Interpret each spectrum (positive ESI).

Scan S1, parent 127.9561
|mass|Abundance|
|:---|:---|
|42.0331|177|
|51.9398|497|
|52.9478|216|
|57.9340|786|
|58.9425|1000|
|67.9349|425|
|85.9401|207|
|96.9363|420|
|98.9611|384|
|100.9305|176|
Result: Likely inorganic or metal-containing ion.

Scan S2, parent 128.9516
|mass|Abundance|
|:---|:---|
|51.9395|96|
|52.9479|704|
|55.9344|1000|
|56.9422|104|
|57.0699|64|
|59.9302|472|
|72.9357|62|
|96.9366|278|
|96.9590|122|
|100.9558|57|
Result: Likely inorganic or metal-containing ion.

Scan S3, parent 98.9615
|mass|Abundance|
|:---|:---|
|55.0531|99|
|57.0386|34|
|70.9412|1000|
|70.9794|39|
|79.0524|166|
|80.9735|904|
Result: Likely inorganic or metal-containing ion.

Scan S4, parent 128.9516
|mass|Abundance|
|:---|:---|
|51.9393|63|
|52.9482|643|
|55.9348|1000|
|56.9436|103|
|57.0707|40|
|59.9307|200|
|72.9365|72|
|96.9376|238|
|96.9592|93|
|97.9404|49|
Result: Likely inorganic or metal-containing ion.

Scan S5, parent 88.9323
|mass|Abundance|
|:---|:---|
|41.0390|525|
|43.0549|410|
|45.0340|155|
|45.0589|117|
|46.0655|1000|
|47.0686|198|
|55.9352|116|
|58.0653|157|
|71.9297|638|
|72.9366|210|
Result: Probably not a sample metabolite as such: iron adduct ion, FeHO2+.

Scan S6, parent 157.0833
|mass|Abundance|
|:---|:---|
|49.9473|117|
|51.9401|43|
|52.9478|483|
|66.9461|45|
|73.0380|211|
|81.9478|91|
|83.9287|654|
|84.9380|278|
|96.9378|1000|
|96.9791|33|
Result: Likely inorganic or metal-containing ion.

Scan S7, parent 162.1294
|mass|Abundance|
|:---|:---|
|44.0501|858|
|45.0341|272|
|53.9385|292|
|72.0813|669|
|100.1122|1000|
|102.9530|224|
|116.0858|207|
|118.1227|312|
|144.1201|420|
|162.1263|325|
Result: By mass alone: 100.1122 C6H14N+, 44.0501 C2H6N+. Formula: undetermined. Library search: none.

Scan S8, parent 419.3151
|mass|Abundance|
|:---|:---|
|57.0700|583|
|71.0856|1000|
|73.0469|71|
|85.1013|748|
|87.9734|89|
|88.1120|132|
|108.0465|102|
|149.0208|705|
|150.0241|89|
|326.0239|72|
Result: Tentative composition C26H43O4+. The call may need more than this one scan.
Annotated peaks: 57.0700 C4H9+; 71.0856 C5H11+; 85.1013 C6H13+

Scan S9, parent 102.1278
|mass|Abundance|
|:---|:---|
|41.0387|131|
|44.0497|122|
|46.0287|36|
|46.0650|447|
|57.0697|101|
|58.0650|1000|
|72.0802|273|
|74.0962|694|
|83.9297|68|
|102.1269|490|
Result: [M+H]+ of C6H15N, probably Triethylamine, CCN(CC)CC. Class: Organonitrogen compounds.
Annotated peaks: 41.0387 C3H5+ (C3H11N lost); 44.0497 C2H6N+ (C4H10 lost); 46.0650 C2H8N+ (C4H8 lost); 57.0697 C4H9+ (C2H7N lost); 58.0650 C3H8N+ (C3H8 lost); 72.0802 C4H10N+ (C2H6 lost); 74.0962 C4H12N+ (C2H4 lost); 102.1269 C6H16N+ (precursor)
Ranked candidates for C6H15N [M+H]+: Triethylamine, CCN(CC)CC, p=80%; something else, p=20%

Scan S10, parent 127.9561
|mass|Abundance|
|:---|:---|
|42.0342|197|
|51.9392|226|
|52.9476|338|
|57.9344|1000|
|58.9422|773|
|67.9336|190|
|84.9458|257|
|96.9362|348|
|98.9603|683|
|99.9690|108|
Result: Likely inorganic or metal-containing ion.

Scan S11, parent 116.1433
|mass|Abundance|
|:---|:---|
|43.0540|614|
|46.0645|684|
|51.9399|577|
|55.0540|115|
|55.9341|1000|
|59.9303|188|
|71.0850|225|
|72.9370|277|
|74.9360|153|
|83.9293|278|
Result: C7H18N+; most likely C7H17N as [M+H]+. No structure assigned. Some main peaks are unassigned, so the spectrum may be mixed.

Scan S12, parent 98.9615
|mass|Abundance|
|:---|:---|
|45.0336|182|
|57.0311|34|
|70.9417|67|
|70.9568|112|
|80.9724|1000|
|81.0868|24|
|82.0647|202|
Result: Formula: undetermined. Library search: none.

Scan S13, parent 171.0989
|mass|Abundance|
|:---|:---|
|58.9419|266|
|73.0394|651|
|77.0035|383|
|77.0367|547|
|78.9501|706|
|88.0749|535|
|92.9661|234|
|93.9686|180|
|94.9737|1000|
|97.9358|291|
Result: Formula: undetermined. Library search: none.

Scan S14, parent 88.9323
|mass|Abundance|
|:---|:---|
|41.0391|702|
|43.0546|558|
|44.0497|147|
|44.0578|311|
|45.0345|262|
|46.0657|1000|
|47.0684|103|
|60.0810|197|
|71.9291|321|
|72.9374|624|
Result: Probably not a sample metabolite as such: iron adduct ion, FeHO2+.

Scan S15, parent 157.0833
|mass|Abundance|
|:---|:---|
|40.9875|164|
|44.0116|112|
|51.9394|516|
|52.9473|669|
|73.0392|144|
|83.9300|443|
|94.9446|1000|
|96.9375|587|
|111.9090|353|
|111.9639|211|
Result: Likely inorganic or metal-containing ion.

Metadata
Source: Homo sapiens
MS platform: 6545 Q-TOF LC/MS
Study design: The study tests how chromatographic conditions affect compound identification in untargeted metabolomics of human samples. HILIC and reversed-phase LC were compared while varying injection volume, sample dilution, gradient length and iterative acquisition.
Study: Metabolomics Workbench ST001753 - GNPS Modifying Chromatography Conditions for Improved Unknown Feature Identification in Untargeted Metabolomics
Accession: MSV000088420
